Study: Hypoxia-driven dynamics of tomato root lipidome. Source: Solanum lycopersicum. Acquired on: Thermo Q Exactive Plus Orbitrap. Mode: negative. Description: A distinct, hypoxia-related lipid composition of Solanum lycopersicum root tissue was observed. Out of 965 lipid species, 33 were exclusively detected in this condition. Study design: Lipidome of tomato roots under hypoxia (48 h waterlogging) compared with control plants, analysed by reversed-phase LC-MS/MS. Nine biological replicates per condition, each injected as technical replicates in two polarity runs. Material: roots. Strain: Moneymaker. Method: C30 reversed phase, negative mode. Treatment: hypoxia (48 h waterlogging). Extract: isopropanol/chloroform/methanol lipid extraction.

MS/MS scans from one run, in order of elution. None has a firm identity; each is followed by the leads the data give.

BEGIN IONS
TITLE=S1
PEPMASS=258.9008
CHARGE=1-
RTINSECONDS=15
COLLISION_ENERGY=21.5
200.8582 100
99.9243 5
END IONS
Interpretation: Likely inorganic or metal-containing ion. This scan alone may not settle the call. Confidence 0.78.

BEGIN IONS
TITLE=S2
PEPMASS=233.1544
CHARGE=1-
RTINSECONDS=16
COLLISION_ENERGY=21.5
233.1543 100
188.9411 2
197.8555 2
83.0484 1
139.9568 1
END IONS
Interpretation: Likely inorganic or metal-containing ion. This scan alone may not settle the call. Confidence 0.78.

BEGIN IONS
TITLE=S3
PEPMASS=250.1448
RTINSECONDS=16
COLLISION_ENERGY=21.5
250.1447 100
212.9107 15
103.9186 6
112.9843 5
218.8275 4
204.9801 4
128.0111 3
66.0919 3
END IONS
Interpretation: Likely inorganic or metal-containing ion. Confidence 0.80.

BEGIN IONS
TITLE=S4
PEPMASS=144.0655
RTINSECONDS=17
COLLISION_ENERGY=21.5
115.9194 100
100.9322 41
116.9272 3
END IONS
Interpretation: Likely inorganic or metal-containing ion. Confidence 0.80.

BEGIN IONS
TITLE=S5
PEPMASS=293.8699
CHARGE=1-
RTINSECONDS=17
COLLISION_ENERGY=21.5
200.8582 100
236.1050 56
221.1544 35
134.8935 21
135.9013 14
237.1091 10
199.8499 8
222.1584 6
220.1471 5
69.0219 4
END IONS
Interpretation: Likely inorganic or metal-containing ion. Confidence 0.80.

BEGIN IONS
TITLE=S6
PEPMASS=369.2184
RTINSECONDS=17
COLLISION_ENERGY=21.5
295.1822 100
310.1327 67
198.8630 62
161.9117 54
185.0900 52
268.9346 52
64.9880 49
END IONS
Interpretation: Ion formula probably C22H29N2O3-. This scan alone may not settle the call. Some main peaks are unassigned, so the spectrum may be mixed.

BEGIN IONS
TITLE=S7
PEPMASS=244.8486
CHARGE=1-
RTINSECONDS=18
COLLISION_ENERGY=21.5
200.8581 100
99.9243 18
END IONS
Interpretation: Likely inorganic or metal-containing ion. This scan alone may not settle the call. Confidence 0.78.

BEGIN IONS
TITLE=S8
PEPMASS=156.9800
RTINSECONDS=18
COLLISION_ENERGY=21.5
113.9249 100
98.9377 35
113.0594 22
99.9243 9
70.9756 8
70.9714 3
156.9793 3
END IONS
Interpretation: Likely inorganic or metal-containing ion. Confidence 0.80.

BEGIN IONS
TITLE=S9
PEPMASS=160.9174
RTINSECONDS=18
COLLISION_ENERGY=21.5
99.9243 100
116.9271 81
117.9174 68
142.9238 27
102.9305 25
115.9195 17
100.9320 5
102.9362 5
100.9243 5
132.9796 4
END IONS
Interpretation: Likely inorganic or metal-containing ion. Confidence 0.80. The spectrum may be mixed.

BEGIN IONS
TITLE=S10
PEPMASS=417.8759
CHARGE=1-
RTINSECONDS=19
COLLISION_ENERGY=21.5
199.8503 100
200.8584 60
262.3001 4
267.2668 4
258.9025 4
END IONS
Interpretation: Likely inorganic or metal-containing ion. Confidence 0.80.

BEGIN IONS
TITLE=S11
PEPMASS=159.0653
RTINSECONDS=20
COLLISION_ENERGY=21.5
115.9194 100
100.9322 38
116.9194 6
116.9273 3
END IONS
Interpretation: Likely inorganic or metal-containing ion. Confidence 0.80. The spectrum may be mixed.

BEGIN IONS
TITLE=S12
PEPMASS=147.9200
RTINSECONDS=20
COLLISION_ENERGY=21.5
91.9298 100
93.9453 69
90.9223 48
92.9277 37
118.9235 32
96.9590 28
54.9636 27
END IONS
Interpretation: Likely inorganic or metal-containing ion. Confidence 0.80.

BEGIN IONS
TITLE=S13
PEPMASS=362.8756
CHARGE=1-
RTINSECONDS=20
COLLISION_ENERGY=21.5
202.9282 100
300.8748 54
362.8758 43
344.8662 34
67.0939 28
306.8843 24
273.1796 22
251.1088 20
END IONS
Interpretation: Likely inorganic or metal-containing ion. Confidence 0.80.

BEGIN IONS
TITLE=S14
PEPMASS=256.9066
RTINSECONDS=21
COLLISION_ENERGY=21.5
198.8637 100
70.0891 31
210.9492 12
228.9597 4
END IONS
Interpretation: Likely inorganic or metal-containing ion. Confidence 0.65.

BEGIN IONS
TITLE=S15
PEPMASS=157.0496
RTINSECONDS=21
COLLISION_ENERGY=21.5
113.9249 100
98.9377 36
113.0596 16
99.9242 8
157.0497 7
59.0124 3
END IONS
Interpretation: Likely inorganic or metal-containing ion. Confidence 0.80. The spectrum may be mixed.
